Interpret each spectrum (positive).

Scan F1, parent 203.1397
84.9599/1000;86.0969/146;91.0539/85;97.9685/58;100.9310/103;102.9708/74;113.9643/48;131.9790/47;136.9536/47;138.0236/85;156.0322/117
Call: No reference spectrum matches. Formula: undetermined. Low-mass fragments fit 86.0969 C5H12N+. Retention time: 91 s.

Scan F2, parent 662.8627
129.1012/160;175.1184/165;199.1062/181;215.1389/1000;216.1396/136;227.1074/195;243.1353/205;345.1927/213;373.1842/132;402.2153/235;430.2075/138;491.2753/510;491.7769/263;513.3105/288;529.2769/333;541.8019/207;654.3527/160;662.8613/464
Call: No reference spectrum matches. Formula: undetermined. Retention time: 195 s.

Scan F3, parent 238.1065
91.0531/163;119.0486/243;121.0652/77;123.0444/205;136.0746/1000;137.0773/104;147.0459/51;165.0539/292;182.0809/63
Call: Composition C12H16NO4+; not identified further. Retention time: 201 s.

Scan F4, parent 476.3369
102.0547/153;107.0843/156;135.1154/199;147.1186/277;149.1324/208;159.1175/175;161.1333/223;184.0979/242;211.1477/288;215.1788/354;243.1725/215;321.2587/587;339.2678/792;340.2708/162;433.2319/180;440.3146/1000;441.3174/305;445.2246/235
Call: Ion formula probably C28H46NO5+. This ion alone may not settle the call. Retention time: 366 s.

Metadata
Source: Acinonyx jubatus
Mass spectrometer: maXis
Study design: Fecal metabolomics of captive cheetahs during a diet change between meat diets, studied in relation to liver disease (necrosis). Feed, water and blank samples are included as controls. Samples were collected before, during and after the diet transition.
Method: C18 positive ESI maXis
Health: unhealthy
Time: Day 10
Material: feces
Dataset: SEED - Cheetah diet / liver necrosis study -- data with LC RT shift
